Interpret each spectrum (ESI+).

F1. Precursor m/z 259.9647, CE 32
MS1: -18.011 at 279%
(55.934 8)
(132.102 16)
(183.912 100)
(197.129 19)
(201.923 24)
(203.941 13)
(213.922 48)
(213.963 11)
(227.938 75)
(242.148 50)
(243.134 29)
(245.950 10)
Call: Likely inorganic or metal-containing ion. (p = 0.80). Observed at 3.7 min.

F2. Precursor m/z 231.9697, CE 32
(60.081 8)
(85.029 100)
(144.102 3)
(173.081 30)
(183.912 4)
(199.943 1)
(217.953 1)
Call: Likely inorganic or metal-containing ion. This scan alone may not settle the call. (p = 0.78) The spectrum may be mixed. Observed at 3.7 min.

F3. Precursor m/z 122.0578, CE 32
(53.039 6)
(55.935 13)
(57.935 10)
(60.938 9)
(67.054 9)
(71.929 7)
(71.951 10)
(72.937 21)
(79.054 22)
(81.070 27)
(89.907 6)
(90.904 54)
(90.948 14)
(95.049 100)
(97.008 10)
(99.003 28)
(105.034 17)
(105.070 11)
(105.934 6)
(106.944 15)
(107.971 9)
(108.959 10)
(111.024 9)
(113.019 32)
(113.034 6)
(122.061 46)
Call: Ion formula probably C7H8NO+. The spectrum may be mixed. Observed at 3.6 min.

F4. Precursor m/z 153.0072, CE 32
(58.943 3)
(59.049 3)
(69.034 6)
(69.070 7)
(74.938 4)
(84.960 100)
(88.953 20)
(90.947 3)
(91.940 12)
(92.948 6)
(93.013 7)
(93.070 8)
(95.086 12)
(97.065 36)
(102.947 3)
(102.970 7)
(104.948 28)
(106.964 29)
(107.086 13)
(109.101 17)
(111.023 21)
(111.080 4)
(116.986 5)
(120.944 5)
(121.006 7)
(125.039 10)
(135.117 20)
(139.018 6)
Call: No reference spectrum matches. Formula: undetermined. The spectrum may be mixed. Observed at 3.6 min.

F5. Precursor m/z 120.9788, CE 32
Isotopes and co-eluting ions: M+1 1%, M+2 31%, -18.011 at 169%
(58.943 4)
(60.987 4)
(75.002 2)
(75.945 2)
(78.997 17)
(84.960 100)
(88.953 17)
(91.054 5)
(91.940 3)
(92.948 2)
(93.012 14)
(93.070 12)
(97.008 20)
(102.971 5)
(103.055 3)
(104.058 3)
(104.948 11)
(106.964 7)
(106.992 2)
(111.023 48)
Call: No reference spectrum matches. Formula: undetermined. Neutral losses: CH4O to 88.953. Observed at 3.6 min.

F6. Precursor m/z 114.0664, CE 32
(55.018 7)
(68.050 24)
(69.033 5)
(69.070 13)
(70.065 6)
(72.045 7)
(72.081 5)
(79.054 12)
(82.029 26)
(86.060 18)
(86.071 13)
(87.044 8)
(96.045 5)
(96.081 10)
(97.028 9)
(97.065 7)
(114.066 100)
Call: Composition C4H8N3O+; not identified further. The spectrum may be mixed. Observed at 3.6 min.

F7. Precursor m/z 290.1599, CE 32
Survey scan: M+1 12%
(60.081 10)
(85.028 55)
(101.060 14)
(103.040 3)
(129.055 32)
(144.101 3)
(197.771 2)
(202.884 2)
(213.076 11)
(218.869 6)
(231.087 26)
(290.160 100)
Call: Tentatively the lipid CAR 6:1;O2 (C13H23NO6, [M+H]+). (p = 0.73). Observed at 3.7 min.
Peaks:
  290.160 = C13H24NO6+ (precursor)
  231.087 = C10H15O6+ loss of C3H9N
  213.076 = C10H13O5+ loss of C3H11NO
  144.101 = C7H14NO2+
  129.055 = C6H9O3+
  103.040 = C4H7O3+
  101.060 = C5H9O2+
  85.028 = C4H5O2+
  60.081 = C3H10N+

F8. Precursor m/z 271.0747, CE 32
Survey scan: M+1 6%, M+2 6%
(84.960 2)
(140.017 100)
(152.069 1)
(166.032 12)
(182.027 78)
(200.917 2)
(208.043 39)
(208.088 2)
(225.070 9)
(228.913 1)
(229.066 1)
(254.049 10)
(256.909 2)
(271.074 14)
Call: [M+H]+ of C11H14N2O4S, probably 3-(Cystein-S-yl)paracetamol, CC(=O)Nc1ccc(O)c(SCC(N)C(=O)O)c1. (p = 0.76). Observed at 3.6 min.
Peaks:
  271.074 = C11H15N2O4S+ (precursor)
  254.049 = C11H12NO4S+ loss of NH3
  225.070 = C10H13N2O2S+ loss of CH2O2
  208.043 = C10H10NO2S+ loss of CH5NO2
  182.027 = C8H8NO2S+ (*Sc1cc(NC(C)=O)ccc1O)
  166.032 = C8H8NOS+
  140.017 = C6H6NOS+
Ranked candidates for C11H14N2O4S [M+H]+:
  3-(Cystein-S-yl)paracetamol, CC(=O)Nc1ccc(O)c(SCC(N)C(=O)O)c1: 0.76
  something else: 0.24

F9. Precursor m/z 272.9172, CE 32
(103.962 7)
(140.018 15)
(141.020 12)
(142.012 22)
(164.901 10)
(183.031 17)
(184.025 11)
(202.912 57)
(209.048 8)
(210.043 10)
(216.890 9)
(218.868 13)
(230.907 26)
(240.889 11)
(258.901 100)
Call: Likely inorganic or metal-containing ion. (p = 0.80) The spectrum may be mixed. Observed at 3.6 min.

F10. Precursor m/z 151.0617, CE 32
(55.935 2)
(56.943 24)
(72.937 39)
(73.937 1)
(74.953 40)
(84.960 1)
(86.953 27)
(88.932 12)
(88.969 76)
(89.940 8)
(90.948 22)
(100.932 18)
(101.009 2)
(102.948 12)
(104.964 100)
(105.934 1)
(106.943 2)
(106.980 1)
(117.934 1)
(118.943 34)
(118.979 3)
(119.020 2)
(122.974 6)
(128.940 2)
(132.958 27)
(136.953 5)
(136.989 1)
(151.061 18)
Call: Likely inorganic or metal-containing ion. (p = 0.80) The spectrum may be mixed. Observed at 3.7 min.

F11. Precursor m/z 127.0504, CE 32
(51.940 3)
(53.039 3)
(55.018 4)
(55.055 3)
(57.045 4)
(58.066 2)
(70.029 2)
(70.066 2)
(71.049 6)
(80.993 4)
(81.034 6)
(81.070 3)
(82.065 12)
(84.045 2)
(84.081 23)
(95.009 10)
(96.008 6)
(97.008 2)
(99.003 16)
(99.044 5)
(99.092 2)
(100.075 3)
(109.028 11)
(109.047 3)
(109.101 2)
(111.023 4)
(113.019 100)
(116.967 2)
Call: Ion formula probably C5H7N2O2+. The call may need more than this one scan. Much of the strong signal is not assigned to this ion. The spectrum may be mixed. Observed at 3.6 min.

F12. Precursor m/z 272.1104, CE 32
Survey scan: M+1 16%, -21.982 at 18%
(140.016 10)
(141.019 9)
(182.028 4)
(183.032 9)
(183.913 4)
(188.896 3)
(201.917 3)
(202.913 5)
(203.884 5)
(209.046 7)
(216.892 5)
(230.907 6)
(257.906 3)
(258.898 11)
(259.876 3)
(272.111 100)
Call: Composition C10H19NNaO6+; not identified further. Another ion of the same compound would help confirm this. Observed at 3.6 min.

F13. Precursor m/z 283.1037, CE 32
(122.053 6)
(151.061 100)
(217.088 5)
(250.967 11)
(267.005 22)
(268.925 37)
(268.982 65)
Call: Composition C11H15N4O5+; not identified further. Another ion of the same compound would help confirm this. The spectrum may be mixed. Observed at 3.7 min.

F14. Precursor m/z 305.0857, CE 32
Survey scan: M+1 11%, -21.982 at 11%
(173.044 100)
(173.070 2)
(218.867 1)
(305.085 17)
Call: Ion C11H14N4NaO5+, likely [M+Na]+ of C11H14N4O5; structure open. This scan alone may not settle the call. (p = 0.90). Observed at 3.6 min.
Peaks:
  305.085 = C11H14N4NaO5+ (precursor)
  173.044 = C6H6N4NaO+

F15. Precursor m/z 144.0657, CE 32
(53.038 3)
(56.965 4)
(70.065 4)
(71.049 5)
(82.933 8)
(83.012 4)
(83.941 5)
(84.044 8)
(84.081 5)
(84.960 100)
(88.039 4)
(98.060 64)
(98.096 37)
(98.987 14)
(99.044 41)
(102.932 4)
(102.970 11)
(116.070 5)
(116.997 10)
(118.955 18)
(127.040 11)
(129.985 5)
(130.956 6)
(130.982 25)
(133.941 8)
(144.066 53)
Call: Ion formula probably C6H10NO3+. Another ion of the same compound would help confirm this. The spectrum may be mixed. Observed at 3.7 min.

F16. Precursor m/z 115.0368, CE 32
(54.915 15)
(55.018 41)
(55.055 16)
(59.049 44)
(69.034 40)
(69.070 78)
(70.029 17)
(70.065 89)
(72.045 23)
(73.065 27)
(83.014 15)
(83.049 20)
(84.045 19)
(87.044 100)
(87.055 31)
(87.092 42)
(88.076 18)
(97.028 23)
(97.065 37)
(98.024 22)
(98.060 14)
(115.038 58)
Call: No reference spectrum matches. Formula: undetermined. Fragments with one fitting formula: 83.049 C5H7O+, 70.029 C3H4NO+, 59.049 C3H7O+. The spectrum may be mixed. Observed at 3.6 min.

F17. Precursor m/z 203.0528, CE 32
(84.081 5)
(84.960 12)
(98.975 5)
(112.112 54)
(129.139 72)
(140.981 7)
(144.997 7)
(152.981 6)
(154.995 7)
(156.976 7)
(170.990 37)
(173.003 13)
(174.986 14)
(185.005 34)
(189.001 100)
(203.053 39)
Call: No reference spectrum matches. Formula: undetermined. The spectrum may be mixed. Observed at 3.6 min.

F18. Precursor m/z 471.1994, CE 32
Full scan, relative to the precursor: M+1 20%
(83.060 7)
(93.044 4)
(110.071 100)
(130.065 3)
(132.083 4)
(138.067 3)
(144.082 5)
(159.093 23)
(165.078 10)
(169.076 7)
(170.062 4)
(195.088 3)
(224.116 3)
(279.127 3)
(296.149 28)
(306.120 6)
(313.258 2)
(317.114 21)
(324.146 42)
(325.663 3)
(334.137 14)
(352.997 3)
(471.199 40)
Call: Likely NC(Cc1cnc[nH]1)C(=O)NC(Cc1c[nH]c2ccccc12)C(=O)NC(CCC(=O)O)C(=O)O or a close isomer (C22H26N6O6, [M+H]+). Likely class: Polypeptides. (p = 0.76). Observed at 3.7 min.
Peaks:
  471.199 = C22H27N6O6+ (precursor)
  324.146 = C17H18N5O2+
  317.114 = C16H17N2O5+
  306.120 = C13H16N5O4+
  296.149 = C15H22NO5+
  169.076 = C11H9N2+
  165.078 = C7H9N4O+
  159.093 = C10H11N2+
  144.082 = C10H10N+
  110.071 = C5H8N3+
  83.060 = C4H7N2+
Ranked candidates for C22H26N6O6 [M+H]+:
  NC(Cc1cnc[nH]1)C(=O)NC(Cc1c[nH]c2ccccc12)C(=O)NC(CCC(=O)O)C(=O)O: 0.76
  something else: 0.24

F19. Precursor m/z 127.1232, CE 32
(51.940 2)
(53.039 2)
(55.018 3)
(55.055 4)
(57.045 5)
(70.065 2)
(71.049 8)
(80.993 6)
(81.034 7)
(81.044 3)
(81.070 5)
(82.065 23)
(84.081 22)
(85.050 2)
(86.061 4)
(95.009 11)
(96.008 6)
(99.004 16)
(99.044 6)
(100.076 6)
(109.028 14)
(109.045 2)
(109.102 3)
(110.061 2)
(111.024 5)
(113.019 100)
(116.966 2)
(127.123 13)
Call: Ion formula probably C7H15N2+. The call may need more than this one scan. The spectrum may be mixed. Observed at 3.6 min.

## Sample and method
Sample origin: Homo sapiens
Mass spectrometer: Thermo Q Exactive HF-X Orbitrap
Preparation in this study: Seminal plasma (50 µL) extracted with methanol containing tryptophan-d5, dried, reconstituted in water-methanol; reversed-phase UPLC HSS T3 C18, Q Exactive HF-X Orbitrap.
Material: NIST SRM 1950 blood plasma
Run type: standard
Run details: chromatography: Reversed phase; Acquity UPLC HSS T3 C18 (100 x 2.1mm, 1.8um)
Title: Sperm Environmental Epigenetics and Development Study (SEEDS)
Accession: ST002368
